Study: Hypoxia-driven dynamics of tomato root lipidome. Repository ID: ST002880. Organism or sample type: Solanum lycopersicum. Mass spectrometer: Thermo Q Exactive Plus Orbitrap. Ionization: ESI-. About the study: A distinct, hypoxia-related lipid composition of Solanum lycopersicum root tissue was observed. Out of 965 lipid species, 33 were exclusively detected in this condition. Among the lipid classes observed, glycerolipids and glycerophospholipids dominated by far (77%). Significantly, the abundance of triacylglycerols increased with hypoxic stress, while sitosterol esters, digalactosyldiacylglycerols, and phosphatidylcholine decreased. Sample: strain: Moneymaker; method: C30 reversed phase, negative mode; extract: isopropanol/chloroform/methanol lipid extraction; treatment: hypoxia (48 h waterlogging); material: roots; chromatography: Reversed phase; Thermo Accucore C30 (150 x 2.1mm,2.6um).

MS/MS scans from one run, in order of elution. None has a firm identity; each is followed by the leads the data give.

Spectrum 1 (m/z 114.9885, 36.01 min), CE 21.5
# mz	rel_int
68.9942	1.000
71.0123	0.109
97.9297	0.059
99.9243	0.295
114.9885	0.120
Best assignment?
Likely inorganic or metal-containing ion. A better scan would help confirm this.

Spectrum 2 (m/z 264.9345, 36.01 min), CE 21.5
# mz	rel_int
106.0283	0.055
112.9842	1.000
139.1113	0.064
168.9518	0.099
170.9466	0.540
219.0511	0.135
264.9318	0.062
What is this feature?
Likely inorganic or metal-containing ion.

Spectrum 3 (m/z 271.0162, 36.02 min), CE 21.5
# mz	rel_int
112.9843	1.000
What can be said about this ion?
Likely inorganic or metal-containing ion.

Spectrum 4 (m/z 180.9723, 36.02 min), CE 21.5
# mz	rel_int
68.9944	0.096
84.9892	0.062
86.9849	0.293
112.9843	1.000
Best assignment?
Likely inorganic or metal-containing ion.

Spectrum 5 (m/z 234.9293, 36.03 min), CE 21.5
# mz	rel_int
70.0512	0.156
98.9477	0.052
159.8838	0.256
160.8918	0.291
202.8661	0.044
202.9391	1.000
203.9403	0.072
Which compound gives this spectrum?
Likely inorganic or metal-containing ion.

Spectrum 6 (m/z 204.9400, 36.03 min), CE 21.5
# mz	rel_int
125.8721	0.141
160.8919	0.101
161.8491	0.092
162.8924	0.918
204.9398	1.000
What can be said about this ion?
Likely inorganic or metal-containing ion.

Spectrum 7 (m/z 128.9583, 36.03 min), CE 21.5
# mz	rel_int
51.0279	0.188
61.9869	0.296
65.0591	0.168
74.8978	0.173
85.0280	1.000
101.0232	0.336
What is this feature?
Likely inorganic or metal-containing ion. A better scan would help confirm this. The spectrum may be mixed.

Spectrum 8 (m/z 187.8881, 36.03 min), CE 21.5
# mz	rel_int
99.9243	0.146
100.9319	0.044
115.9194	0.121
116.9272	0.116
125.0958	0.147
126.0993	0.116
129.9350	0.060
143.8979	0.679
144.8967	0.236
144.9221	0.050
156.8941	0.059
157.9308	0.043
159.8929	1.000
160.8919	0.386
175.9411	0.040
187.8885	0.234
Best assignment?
Likely inorganic or metal-containing ion. The spectrum may be mixed.

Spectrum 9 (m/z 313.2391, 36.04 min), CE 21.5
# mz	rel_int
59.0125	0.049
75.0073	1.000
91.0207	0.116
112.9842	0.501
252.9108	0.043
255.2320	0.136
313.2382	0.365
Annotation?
C18H33O4-; most likely C18H34O4 as [M-H]-. No structure assigned.

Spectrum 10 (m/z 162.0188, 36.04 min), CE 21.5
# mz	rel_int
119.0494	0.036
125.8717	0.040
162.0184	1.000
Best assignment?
Likely inorganic or metal-containing ion. A better scan would help confirm this. The spectrum may be mixed.

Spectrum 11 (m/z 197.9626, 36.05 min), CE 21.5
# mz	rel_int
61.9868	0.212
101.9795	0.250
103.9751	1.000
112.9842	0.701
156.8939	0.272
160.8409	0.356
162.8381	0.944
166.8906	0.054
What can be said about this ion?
Likely inorganic or metal-containing ion. The spectrum may be mixed.

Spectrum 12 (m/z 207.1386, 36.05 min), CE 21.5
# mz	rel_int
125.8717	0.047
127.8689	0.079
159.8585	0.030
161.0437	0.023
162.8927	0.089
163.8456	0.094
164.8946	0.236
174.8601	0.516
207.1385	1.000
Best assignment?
Likely inorganic or metal-containing ion. The spectrum may be mixed.

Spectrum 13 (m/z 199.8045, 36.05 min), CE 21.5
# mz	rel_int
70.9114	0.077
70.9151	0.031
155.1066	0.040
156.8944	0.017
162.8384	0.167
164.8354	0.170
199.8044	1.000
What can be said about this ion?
Likely inorganic or metal-containing ion.

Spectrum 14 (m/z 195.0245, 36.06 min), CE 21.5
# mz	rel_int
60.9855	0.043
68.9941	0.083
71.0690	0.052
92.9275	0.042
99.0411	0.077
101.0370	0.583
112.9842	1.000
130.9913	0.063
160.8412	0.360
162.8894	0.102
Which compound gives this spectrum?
Likely inorganic or metal-containing ion.

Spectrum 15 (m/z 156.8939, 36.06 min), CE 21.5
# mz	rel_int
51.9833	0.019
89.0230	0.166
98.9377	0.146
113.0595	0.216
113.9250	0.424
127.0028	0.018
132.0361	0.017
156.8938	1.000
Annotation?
Likely inorganic or metal-containing ion. The spectrum may be mixed.

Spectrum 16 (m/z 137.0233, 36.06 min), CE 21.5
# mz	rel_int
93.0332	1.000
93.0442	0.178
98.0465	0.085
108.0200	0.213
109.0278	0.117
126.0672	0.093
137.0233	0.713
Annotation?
Mass differences fit CO to 109.0278, CO2 to 93.0332.

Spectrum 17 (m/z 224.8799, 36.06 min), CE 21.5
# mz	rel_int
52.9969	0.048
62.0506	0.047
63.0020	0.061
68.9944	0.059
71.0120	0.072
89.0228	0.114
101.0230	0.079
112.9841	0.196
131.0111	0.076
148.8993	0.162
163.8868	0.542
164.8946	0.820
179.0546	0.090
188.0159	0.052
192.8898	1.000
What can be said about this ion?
Likely inorganic or metal-containing ion.

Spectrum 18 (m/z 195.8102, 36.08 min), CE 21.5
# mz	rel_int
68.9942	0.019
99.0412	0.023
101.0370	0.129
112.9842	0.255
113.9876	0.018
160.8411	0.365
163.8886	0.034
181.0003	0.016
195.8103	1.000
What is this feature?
Likely inorganic or metal-containing ion.

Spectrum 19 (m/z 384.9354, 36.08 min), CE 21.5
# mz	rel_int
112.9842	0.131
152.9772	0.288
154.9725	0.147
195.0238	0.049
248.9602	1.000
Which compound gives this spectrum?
Likely inorganic or metal-containing ion.

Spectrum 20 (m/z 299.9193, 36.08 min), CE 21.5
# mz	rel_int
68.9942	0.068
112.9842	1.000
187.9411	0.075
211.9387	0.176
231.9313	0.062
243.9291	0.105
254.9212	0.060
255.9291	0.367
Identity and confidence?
Likely inorganic or metal-containing ion.

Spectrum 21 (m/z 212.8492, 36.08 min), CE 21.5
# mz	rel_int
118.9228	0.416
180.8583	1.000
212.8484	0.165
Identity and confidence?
Likely inorganic or metal-containing ion. The spectrum may be mixed.

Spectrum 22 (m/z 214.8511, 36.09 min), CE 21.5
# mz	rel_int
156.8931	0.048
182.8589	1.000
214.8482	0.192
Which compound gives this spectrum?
Likely inorganic or metal-containing ion. A better scan would help confirm this. The spectrum may be mixed.
